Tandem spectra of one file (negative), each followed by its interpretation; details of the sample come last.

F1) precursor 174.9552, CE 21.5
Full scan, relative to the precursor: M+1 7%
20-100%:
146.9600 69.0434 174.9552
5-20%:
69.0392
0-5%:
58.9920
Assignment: Likely inorganic or metal-containing ion. A better scan would help confirm this. Elutes at 6.9 min.

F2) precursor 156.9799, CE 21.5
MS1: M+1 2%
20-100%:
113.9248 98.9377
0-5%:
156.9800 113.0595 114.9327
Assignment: Likely inorganic or metal-containing ion. Elutes at 6.9 min.

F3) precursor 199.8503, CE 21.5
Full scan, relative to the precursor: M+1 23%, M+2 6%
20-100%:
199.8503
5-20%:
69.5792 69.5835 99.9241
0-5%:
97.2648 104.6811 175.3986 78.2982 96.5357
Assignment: Likely inorganic or metal-containing ion. A better scan would help confirm this. Elutes at 6.9 min.

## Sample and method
Source: Solanum lycopersicum
Acquired on: Thermo Q Exactive Plus Orbitrap
Study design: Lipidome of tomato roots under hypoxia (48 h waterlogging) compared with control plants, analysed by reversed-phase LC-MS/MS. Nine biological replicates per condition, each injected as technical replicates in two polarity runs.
Sample metadata: strain: Moneymaker; material: roots; treatment: hypoxia (48 h waterlogging); method: C30 reversed phase, negative mode; extract: isopropanol/chloroform/methanol lipid extraction
Study: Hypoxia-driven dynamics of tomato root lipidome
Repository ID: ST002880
